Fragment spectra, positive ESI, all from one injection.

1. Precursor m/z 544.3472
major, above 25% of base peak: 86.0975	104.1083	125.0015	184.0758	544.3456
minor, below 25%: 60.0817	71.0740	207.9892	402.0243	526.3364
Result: A weak lead: LPC 20:4, C28H50NO7P, [M+H]+. This scan alone may not settle the call. Estimated probability 0.69. tR 7.5 min.
Annotated peaks: 544.3456 C28H51NO7P+ precursor | 184.0758 C12H10NO+ | 125.0015 C2H6O4P+ | 104.1083 C5H14NO+ | 86.0975 C5H12N+ | 60.0817 C3H10N+

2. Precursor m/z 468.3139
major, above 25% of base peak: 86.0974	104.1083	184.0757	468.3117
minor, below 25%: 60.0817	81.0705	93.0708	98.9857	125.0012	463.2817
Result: Ion formula probably C22H47NO7P+. This scan alone may not settle the call. Estimated probability 0.87. tR 7.1 min.
Annotated peaks: 468.3117 C22H47NO7P+ precursor | 125.0012 C2H6O4P+ | 104.1083 C5H14NO+ | 98.9857 H4O4P+ | 93.0708 C7H9+ | 86.0974 C5H12N+ | 81.0705 C6H9+ | 60.0817 C3H10N+

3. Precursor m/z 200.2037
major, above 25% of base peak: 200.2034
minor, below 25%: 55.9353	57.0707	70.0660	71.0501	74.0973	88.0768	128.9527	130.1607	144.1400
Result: C12H26NO+; most likely C12H25NO as [M+H]+. No structure assigned. This scan alone may not settle the call. Estimated probability 0.75. tR 7.1 min.
Structure candidates for C12H25NO [M+H]+, most likely first: N,N-dibutylbutanamide, CCCCN(CCCC)C(=O)CCC, p=45% | none of these, p=55%
Annotated peaks: 200.2034 C12H26NO+ precursor | 144.1400 C8H18NO+ loss of C4H8 | 130.1607 C8H20N+ loss of C4H6O | 88.0768 C4H10NO+ | 74.0973 C4H12N+ | 71.0501 C4H7O+ | 70.0660 C4H8N+ | 57.0707 C4H9+

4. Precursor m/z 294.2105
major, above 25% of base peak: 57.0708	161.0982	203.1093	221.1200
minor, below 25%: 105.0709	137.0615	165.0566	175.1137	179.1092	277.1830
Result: Ion formula probably C17H28NO3+. This scan alone may not settle the call. Estimated probability 0.68. tR 7.5 min.
Annotated peaks: 277.1830 C17H25O3+ loss of NH3 | 221.1200 C13H17O3+ loss of C4H11N | 175.1137 C12H15O+ | 165.0566 C9H9O3+ | 161.0982 C11H13O+ | 137.0615 C8H9O2+ | 57.0708 C4H9+

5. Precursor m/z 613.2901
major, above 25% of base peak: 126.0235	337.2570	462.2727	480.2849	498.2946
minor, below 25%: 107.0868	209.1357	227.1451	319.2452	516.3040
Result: [M+NH4]+ of C26H45NO10S2; a weak lead is 3-Sulfocholyltaurine, CC(CCC(=O)NCCS(=O)(=O)O)C1CCC2C3C(O)CC4CC(OS(=O)(=O)O)CCC4(C)C3CC(O)C12C or something close to it. Estimated probability 0.52. tR 7.1 min.
Structure candidates for C26H45NO10S2 [M+NH4]+, most likely first: 3-Sulfocholyltaurine, CC(CCC(=O)NCCS(=O)(=O)O)C1CCC2C3C(O)CC4CC(OS(=O)(=O)O)CCC4(C)C3CC(O)C12C, p=26% | CC(CCC(=O)NCCS(=O)(=O)O)C1CCC2C3C(OS(=O)(=O)O)CC4CC(O)CCC4(C)C3CC(O)C12C, p=16% | none of these, p=58%
Annotated peaks: 498.2946 C23H48NO6S2+ | 209.1357 C13H21S+ | 126.0235 C2H8NO3S+ | 107.0868 C8H11+

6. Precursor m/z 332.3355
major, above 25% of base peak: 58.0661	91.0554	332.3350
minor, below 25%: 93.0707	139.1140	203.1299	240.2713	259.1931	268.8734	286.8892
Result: Likely Benzyl-dimethyl-tetradecylammonium, CCCCCCCCCCCCCC[N+](C)(C)Cc1ccccc1 or a close isomer (C23H42N, [M]+). This scan alone may not settle the call. Estimated probability 0.71. tR 7.2 min.
Structure candidates for C23H42N [M]+, most likely first: Benzyl-dimethyl-tetradecylammonium, CCCCCCCCCCCCCC[N+](C)(C)Cc1ccccc1, p=71% | none of these, p=29%
Annotated peaks: 332.3350 C23H42N+ precursor | 240.2713 C16H34N+ loss of C7H8 | 91.0554 C7H7+ | 58.0661 C3H8N+

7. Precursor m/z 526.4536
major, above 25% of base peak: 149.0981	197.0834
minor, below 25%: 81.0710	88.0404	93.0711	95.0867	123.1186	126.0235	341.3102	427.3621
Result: Low-mass fragments fit 123.1186 C9H15+, 95.0867 C7H11+, 93.0711 C7H9+, 88.0404 C3H6NO2+, 81.0710 C6H9+. Tentative formulas, best first: C31H60NO5+ (86% of fragment height). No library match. tR 7.2 min.

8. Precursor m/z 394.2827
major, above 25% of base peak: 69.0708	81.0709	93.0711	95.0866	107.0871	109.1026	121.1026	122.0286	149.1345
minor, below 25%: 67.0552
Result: C23H40NO2S+; most likely C23H39NO2S as [M+H]+. No structure assigned. This scan alone may not settle the call. Estimated probability 0.87. tR 7.4 min.
Structure candidates for C23H39NO2S [M+H]+, most likely first: S-geranylgeranyl-cysteine, CC(C)=CCCC(C)=CCCC(C)=CCCC(C)=CCSCC(N)C(=O)O, p=46% | CC(C)=CCCC(C)=CCC(C=C(C)CCC=C(C)C)SCC(N)C(=O)O, p=5% | CC(C)=CCCC(C)=CCCC(C)=CCCC(C)=CCNC(CS)C(=O)O, p=4% | none of these, p=45%
Annotated peaks: 149.1345 C11H17+ | 122.0286 C3H8NO2S+ | 121.1026 C9H13+ | 109.1026 C8H13+ | 107.0871 C8H11+ | 95.0866 C7H11+ | 93.0711 C7H9+ | 81.0709 C6H9+ | 69.0708 C5H9+ | 67.0552 C5H7+

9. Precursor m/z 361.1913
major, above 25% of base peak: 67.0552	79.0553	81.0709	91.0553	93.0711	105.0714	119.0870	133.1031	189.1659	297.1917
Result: Low-mass fragments fit 93.0711 C7H9+, 81.0709 C6H9+, 79.0553 C6H7+, 67.0552 C5H7+. Formula: undetermined. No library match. tR 7.3 min.

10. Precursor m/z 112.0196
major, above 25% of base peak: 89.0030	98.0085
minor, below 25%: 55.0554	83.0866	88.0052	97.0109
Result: Formula: undetermined. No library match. tR 7.0 min.

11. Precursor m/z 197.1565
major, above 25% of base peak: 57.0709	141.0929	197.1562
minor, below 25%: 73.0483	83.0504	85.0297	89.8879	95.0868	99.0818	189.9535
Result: Ion formula probably C12H21O2+. This scan alone may not settle the call. Estimated probability 0.62. tR 7.1 min.
Structure candidates for C12H20O2 [M+H]+, most likely first: 2-tert-butyl-5,5-dimethylcyclohexane-1,3-dione, CC1(C)CC(=O)C(C(C)(C)C)C(=O)C1, p=24% | 5,5-dimethyl-3-(2-methylpropoxy)cyclohex-2-en-1-one, CC(C)COC1=CC(=O)CC(C)(C)C1, p=3% | none of these, p=73%
Annotated peaks: 141.0929 C8H13O2+ loss of C4H8 | 95.0868 C7H11+ | 83.0504 C5H7O+ | 57.0709 C4H9+

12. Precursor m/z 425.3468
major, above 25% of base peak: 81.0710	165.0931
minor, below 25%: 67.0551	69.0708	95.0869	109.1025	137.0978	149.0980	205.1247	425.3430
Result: Ion formula probably C29H45O2+. This scan alone may not settle the call. Estimated probability 0.80. tR 7.6 min.
Structure candidates, most likely first: alpha-Tocotrienol, CC(C)=CCCC(C)=CCCC(C)=CCCC1(C)CCc2c(C)c(O)c(C)c(C)c2O1 as [M+H]+, p=36% | C=C(CCC=C(C)CCC=C(C)CCC=C(C)C)CCc1c(C)c(O)c(C)c(C)c1O as [M+H]+, p=5% | CC(C)=CCCC(C)=CCCC(C)=CCCC(C)(O)CCc1c(C)c(O)c(C)c(C)c1O as [M+H-H2O]+, p=4% | C=CC(=C(C)CCC=C(C)CCCC(C)C)C1(C)CCc2c(C)c(O)c(C)c(C)c2O1 as [M+H]+, p=3% | CC(C)=CCCC(C)=CCCC(C)=CCCC(C)(O)CCc1c(C)c(C)c(O)c(O)c1C as [M+H-H2O]+, p=3% | none of these, p=49%
Annotated peaks: 425.3430 C29H45O2+ precursor | 205.1247 C13H17O2+ | 165.0931 C10H13O2+ | 149.0980 C10H13O+ | 137.0978 C9H13O+ | 109.1025 C8H13+ | 95.0869 C7H11+ | 81.0710 C6H9+ | 69.0708 C5H9+ | 67.0551 C5H7+

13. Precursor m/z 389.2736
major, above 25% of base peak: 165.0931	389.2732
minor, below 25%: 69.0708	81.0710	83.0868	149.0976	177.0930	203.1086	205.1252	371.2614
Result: Ion formula probably C24H37O4+. This scan alone may not settle the call. Estimated probability 0.81. tR 7.5 min.
Structure candidates for C24H36O4 [M+H]+, most likely first: CC(=CCCC(C)CCCC1(C)CCc2c(C)c(O)c(C)c(C)c2O1)C(=O)O (in silico), p=11% | none of these, p=89%
Annotated peaks: 389.2732 C24H37O4+ precursor | 371.2614 C24H35O3+ loss of H2O | 203.1086 C13H15O2+ | 177.0930 C11H13O2+ | 165.0931 C10H13O2+ | 149.0976 C10H13O+ | 83.0868 C6H11+ | 81.0710 C6H9+ | 69.0708 C5H9+

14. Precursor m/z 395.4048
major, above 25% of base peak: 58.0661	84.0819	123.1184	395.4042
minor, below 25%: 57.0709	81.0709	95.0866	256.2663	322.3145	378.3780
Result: [M+H]+ of C25H50N2O; a weak lead is N-(2,2,6,6-tetramethylpiperidin-4-yl)hexadecanamide, CCCCCCCCCCCCCCCC(=O)NC1CC(C)(C)NC(C)(C)C1 or something close to it. This scan alone may not settle the call. Estimated probability 0.57. tR 7.2 min.
Structure candidates for C25H50N2O [M+H]+, most likely first: N-(2,2,6,6-tetramethylpiperidin-4-yl)hexadecanamide, CCCCCCCCCCCCCCCC(=O)NC1CC(C)(C)NC(C)(C)C1, p=57% | none of these, p=43%
Annotated peaks: 395.4042 C25H51N2O+ precursor | 378.3780 C25H48NO+ loss of NH3 | 322.3145 C21H40NO+ loss of C4H11N | 256.2663 C16H34NO+ | 123.1184 C9H15+ | 84.0819 C5H10N+ | 81.0709 C6H9+ | 58.0661 C3H8N+ | 57.0709 C4H9+

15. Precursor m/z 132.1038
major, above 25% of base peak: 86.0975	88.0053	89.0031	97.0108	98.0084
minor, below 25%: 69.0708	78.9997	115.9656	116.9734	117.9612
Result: Ion formula C6H14NO2+; adduct and structure open. This scan alone may not settle the call. Much of the strong signal is not assigned to this ion. tR 7.2 min.

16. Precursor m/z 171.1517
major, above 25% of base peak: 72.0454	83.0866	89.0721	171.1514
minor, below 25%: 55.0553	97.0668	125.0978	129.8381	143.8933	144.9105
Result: [M+H]+ of C9H18N2O; best candidate, uncertain: 3-Cyclohexyl-1,1-dimethylurea, CN(C)C(=O)NC1CCCCC1. This scan alone may not settle the call. Estimated probability 0.54. tR 7.4 min.
Structure candidates for C9H18N2O [M+H]+, most likely first: 3-Cyclohexyl-1,1-dimethylurea, CN(C)C(=O)NC1CCCCC1, p=54% | none of these, p=46%
Annotated peaks: 171.1514 C9H19N2O+ precursor | 89.0721 C3H9N2O+ loss of C6H10 | 83.0866 C6H11+ loss of C3H8N2O | 72.0454 C3H6NO+ loss of C6H13N | 55.0553 C4H7+

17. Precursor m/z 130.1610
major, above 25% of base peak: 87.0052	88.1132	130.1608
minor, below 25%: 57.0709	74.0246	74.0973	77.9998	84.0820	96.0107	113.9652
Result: Ion formula C8H20N+; adduct and structure open. This scan alone may not settle the call. tR 7.4 min.

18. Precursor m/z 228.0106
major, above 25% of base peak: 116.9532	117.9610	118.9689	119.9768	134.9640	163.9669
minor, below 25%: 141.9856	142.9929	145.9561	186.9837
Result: Likely inorganic or metal-containing ion. Estimated probability 0.80. tR 7.5 min.

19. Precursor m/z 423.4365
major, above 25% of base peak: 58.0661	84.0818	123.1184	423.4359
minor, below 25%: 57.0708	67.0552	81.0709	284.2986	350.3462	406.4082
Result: [M+H]+ of C27H54N2O; a weak lead is N-(2,2,6,6-tetramethylpiperidin-4-yl)octadecanamide, CCCCCCCCCCCCCCCCCC(=O)NC1CC(C)(C)NC(C)(C)C1 or something close to it. This scan alone may not settle the call. Estimated probability 0.67. tR 7.6 min.
Structure candidates for C27H54N2O [M+H]+, most likely first: N-(2,2,6,6-tetramethylpiperidin-4-yl)octadecanamide, CCCCCCCCCCCCCCCCCC(=O)NC1CC(C)(C)NC(C)(C)C1, p=67% | none of these, p=33%
Annotated peaks: 423.4359 C27H55N2O+ precursor | 406.4082 C27H52NO+ loss of NH3 | 350.3462 C23H44NO+ loss of C4H11N | 123.1184 C9H15+ | 84.0818 C5H10N+ | 81.0709 C6H9+ | 58.0661 C3H8N+ | 57.0708 C4H9+

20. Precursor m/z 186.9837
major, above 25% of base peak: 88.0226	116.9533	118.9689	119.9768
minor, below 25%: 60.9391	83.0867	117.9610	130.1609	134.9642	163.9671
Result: Likely inorganic or metal-containing ion. Estimated probability 0.80. tR 7.5 min.

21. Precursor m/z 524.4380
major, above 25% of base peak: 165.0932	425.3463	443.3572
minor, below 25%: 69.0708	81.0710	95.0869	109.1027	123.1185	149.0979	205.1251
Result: Ion formula probably C31H58NO5+. This scan alone may not settle the call. Estimated probability 0.69. tR 7.6 min.
Annotated peaks: 443.3572 C29H47O3+ loss of C2H11NO2 | 425.3463 C29H45O2+ loss of C2H13NO3 | 165.0932 C10H13O2+ | 149.0979 C10H13O+ | 123.1185 C9H15+ | 109.1027 C8H13+ | 95.0869 C7H11+ | 81.0710 C6H9+ | 69.0708 C5H9+

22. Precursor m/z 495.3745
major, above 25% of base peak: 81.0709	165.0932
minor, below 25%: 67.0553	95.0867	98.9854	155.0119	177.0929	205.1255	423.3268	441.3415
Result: C29H51O6+; most likely C29H50O6 as [M+H]+. No structure assigned. This scan alone may not settle the call. Estimated probability 0.77. tR 6.9 min.
Annotated peaks: 441.3415 C29H45O3+ loss of 3 H2O | 423.3268 C29H43O2+ loss of H8O4 | 177.0929 C11H13O2+ | 95.0867 C7H11+ | 81.0709 C6H9+ | 67.0553 C5H7+

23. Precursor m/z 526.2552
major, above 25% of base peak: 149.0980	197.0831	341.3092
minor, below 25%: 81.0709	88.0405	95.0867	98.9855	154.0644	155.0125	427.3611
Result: Ion formula probably C26H40NO8S+. Estimated probability 0.59. tR 7.3 min.
Structure candidates for C26H39NO8S [M+H]+, most likely first: COc1c(O)c(C)c(CC=C(C)CCC=C(C)CCC=C(C)C(=O)NCCS(=O)(=O)O)c(O)c1OC (in silico), p=20% | none of these, p=80%
Annotated peaks: 154.0644 C11H8N+ | 95.0867 C7H11+ | 88.0405 C3H6NO2+ | 81.0709 C6H9+

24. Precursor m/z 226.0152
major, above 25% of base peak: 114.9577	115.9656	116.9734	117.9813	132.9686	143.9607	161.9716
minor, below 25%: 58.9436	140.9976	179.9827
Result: Likely inorganic or metal-containing ion. Estimated probability 0.80. tR 7.2 min.

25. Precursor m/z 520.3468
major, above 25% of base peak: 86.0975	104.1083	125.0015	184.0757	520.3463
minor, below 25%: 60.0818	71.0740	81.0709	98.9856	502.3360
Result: Ion formula probably C26H51NO7P+. This scan alone may not settle the call. Estimated probability 0.65. tR 7.5 min.
Annotated peaks: 520.3463 C26H51NO7P+ precursor | 125.0015 C2H6O4P+ | 104.1083 C5H14NO+ | 98.9856 H4O4P+ | 86.0975 C5H12N+ | 60.0818 C3H10N+

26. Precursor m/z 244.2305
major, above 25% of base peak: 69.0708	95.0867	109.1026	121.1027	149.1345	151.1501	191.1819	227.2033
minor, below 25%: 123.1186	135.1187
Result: Ion formula probably C14H30NO2+. Another ion of the same compound would help confirm this. Estimated probability 0.75. tR 6.9 min.
Annotated peaks: 227.2033 C14H27O2+ loss of NH3 | 191.1819 C14H23+ loss of 2 H2O + NH3 | 151.1501 C11H19+ loss of C3H11NO2 | 149.1345 C11H17+ loss of C3H13NO2 | 123.1186 C9H15+ | 121.1027 C9H13+ | 109.1026 C8H13+ | 95.0867 C7H11+ | 69.0708 C5H9+

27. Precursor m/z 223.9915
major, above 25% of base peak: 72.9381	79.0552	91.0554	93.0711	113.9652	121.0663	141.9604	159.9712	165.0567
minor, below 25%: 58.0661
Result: Likely inorganic or metal-containing ion. Estimated probability 0.80. tR 7.3 min.

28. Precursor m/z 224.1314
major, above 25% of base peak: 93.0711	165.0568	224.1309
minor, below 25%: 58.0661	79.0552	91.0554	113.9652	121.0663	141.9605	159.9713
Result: Ion formula C12H18NO3+; adduct and structure open. This scan alone may not settle the call. Estimated probability 0.91. tR 6.9 min.
Annotated peaks: 224.1309 C12H18NO3+ precursor | 121.0663 C8H9O+ | 93.0711 C7H9+ | 91.0554 C7H7+ | 79.0552 C6H7+ | 58.0661 C3H8N+

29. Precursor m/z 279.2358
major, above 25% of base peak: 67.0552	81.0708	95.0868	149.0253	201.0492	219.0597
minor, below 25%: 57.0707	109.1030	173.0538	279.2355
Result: Ion formula probably C18H31O2+. This scan alone may not settle the call. tR 7.5 min.

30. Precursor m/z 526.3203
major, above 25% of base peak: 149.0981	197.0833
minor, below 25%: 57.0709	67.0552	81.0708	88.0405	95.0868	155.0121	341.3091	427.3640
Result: A weak lead: LPS 18:0, C24H48NO9P, [M+H]+. This scan alone may not settle the call. Estimated probability 0.58. tR 7.3 min.
Annotated peaks: 341.3091 C21H41O3+ | 149.0981 C10H13O+ | 95.0868 C7H11+ | 88.0405 C3H6NO2+ | 81.0708 C6H9+ | 67.0552 C5H7+ | 57.0709 C4H9+

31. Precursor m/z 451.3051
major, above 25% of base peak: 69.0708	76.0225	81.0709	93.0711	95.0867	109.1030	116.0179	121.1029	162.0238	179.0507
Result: Ion formula probably C22H44KN4O3+. Another ion of the same compound would help confirm this. Estimated probability 0.67. tR 7.0 min.
Annotated peaks: 121.1029 C9H13+ | 109.1030 C8H13+ | 95.0867 C7H11+ | 93.0711 C7H9+ | 81.0709 C6H9+ | 69.0708 C5H9+

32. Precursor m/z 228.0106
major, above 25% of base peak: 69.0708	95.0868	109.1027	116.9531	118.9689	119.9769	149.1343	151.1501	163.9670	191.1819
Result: Likely inorganic or metal-containing ion. This scan alone may not settle the call. Estimated probability 0.78. tR 6.9 min.

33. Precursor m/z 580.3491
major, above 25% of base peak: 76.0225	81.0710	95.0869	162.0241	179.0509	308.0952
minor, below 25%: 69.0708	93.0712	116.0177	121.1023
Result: Ion formula probably C30H50N3O6S+. This scan alone may not settle the call. Estimated probability 0.73. tR 7.3 min.
Structure candidates for C30H49N3O6S [M+H]+, most likely first: CC(C)=CCCC(C)=CCCC(C)=CCCC(C)=CCSCC(NC(=O)CCC(N)C(=O)O)C(=O)NCC(=O)O, p=30% | CC(C)=CCCC(C)=CCCC(C)=CCCC(C)=CCNC(CCC(=O)NC(CS)C(=O)NCC(=O)O)C(=O)O, p=9% | none of these, p=61%
Annotated peaks: 121.1023 C9H13+ | 116.0177 C4H6NOS+ | 95.0869 C7H11+ | 93.0712 C7H9+ | 81.0710 C6H9+ | 76.0225 C2H6NS+ | 69.0708 C5H9+

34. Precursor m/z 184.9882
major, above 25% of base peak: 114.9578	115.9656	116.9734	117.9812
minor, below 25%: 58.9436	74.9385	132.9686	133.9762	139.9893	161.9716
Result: Likely inorganic or metal-containing ion. Estimated probability 0.80. tR 7.1 min.

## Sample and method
Species: Mus musculus
Instrument: Q Exactive
Study: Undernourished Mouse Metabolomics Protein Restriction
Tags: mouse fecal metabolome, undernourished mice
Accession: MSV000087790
